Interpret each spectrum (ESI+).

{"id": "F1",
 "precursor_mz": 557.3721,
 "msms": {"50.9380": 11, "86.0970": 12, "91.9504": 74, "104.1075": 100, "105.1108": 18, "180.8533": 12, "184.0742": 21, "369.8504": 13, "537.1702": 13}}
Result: By mass alone: 104.1075 C5H14NO+, 86.0970 C5H12N+. Often a marker: 104.1075 (choline); isomers are possible. The spectrum may be mixed. tR 3.7 min. Energy setting: 27.5.

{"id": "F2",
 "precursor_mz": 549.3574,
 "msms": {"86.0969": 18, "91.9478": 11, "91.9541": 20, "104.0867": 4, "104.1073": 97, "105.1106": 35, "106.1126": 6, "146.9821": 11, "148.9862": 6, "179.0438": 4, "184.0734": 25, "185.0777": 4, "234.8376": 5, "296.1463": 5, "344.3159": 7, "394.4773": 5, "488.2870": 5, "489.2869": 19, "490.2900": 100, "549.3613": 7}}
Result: By mass alone: 104.1073 C5H14NO+, 86.0969 C5H12N+. Often a marker: 104.1073 (choline); isomers are possible. tR 4.1 min. Energy setting: 27.5.

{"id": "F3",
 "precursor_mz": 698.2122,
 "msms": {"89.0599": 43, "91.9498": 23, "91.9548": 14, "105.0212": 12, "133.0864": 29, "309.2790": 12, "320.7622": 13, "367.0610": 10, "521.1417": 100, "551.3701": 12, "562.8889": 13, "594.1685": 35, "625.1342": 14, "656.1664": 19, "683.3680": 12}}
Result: Precursor loses C3H6 to 656.1664. By mass alone: 89.0599 C4H9O2+. Often a marker: 89.0599 (polyethylene glycol unit); isomers are possible. tR 3.8 min. Energy setting: 27.5.

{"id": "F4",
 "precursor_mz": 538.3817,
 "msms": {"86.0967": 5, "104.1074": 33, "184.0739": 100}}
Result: Tentatively the lipid LPC 19:0 (C27H56NO7P, [M+H]+). tR 4.1 min. Energy setting: 27.5.
Fragment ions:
m/z 86.0967 C5H12N+
m/z 104.1074 C5H14NO+
m/z 184.0739 C5H15NO4P+

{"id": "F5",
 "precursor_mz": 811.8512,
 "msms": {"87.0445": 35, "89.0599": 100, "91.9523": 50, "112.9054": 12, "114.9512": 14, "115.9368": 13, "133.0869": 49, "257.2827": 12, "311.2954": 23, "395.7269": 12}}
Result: By mass alone: 89.0599 C4H9O2+, 87.0445 C4H7O2+. Often a marker: 89.0599 (polyethylene glycol unit); isomers are possible. The spectrum may be mixed. tR 3.8 min. Energy setting: 27.5.

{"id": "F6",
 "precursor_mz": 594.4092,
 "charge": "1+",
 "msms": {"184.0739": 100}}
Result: C30H61NO8P+; most likely C30H60NO8P as [M+H]+. No structure assigned. A better scan would help confirm this. tR 4.3 min. Energy setting: 27.5.
Fragment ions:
m/z 184.0739 C5H15NO4P+

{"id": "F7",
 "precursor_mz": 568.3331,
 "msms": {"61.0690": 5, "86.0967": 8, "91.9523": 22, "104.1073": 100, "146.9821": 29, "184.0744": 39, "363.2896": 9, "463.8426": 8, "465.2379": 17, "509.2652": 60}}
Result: C28H52NNaO7P+; most likely C28H52NO7P as [M+Na]+. No structure assigned. tR 3.9 min. Energy setting: 27.5.
Fragment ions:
m/z 86.0967 C5H12N+
m/z 104.1073 C5H14NO+
m/z 146.9821 C2H5NaO4P+
m/z 465.2379 C23H39NaO6P+
m/z 509.2652 C25H43NaO7P+

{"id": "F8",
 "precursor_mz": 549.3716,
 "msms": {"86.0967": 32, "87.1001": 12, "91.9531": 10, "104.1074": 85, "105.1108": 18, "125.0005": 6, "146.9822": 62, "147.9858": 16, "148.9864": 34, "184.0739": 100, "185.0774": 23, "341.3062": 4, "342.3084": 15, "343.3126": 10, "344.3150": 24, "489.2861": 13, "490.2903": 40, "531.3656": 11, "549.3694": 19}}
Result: Precursor loses H2O to 531.3656. By mass alone: 104.1074 C5H14NO+, 86.0967 C5H12N+. Often a marker: 104.1074 (choline); isomers are possible. tR 3.8 min. Energy setting: 27.5.

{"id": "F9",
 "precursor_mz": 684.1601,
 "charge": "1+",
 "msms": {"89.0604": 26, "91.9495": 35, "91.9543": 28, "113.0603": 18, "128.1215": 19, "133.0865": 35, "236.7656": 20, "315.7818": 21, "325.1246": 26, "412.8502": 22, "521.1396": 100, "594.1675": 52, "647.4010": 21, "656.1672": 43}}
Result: Precursor loses CO to 656.1672. By mass alone: 89.0604 C4H9O2+. Often a marker: 89.0604 (polyethylene glycol unit); isomers are possible. tR 3.8 min. Energy setting: 27.5.

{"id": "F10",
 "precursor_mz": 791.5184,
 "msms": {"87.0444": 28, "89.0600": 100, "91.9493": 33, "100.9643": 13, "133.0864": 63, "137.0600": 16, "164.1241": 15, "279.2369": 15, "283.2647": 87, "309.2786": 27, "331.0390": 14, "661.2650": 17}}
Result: By mass alone: 89.0600 C4H9O2+, 87.0444 C4H7O2+. Often a marker: 89.0600 (polyethylene glycol unit); isomers are possible. tR 3.7 min. Energy setting: 27.5.

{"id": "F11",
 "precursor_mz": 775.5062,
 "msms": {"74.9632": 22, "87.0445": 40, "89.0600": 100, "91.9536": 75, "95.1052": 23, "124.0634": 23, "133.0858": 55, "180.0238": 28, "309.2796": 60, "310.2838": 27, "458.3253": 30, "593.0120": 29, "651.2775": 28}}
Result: By mass alone: 89.0600 C4H9O2+, 87.0445 C4H7O2+. Often a marker: 89.0600 (polyethylene glycol unit); isomers are possible. tR 3.9 min. Energy setting: 27.5.

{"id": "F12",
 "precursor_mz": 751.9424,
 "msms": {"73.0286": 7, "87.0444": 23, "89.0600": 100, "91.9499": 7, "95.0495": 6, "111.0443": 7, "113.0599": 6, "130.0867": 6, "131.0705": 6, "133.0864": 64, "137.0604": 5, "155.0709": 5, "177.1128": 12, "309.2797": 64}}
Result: By mass alone: 89.0600 C4H9O2+, 87.0444 C4H7O2+, 73.0286 C3H5O2+. Often a marker: 89.0600 (polyethylene glycol unit); isomers are possible. The spectrum may be mixed. tR 3.6 min. Energy setting: 27.5.

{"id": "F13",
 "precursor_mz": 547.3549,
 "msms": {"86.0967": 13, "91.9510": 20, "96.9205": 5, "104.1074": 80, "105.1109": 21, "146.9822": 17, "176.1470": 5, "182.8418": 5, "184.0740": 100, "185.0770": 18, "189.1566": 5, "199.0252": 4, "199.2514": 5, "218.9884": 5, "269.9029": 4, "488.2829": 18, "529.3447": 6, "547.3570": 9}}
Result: Ion formula C26H54NNaO7P+; adduct and structure open. What was isolated is the M+1 isotope of that ion. tR 3.7 min. Energy setting: 27.5.

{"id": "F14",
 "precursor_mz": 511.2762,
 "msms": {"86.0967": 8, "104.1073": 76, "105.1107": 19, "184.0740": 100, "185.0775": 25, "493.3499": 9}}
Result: By mass alone: 104.1073 C5H14NO+, 86.0967 C5H12N+. Often a marker: 104.1073 (choline); isomers are possible. The spectrum may be mixed. tR 3.6 min. Energy setting: 27.5.

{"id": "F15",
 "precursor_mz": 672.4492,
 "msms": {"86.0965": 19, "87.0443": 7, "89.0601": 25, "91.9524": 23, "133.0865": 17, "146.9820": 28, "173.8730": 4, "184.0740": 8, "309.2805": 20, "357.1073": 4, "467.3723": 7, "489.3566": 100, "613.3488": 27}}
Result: By mass alone: 89.0601 C4H9O2+, 87.0443 C4H7O2+, 86.0965 C5H12N+. Often a marker: 89.0601 (polyethylene glycol unit); isomers are possible. The spectrum may be mixed. tR 3.8 min. Energy setting: 27.5.

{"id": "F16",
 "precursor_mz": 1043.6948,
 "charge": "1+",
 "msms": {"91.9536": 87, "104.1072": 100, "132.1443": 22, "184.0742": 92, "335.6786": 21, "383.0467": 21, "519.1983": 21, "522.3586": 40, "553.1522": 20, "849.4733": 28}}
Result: Ion formula probably C52H105N2O14P2+. Another ion of the same compound would help confirm this. tR 3.6 min. Energy setting: 27.5.

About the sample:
Sample origin: Mus musculus
Instrument: Thermo Q Exactive Orbitrap
This injection: medium: linoleic acid-enriched diet; material: blood plasma; treatment: vehicle; diet: LA; sample source: Plasma
Data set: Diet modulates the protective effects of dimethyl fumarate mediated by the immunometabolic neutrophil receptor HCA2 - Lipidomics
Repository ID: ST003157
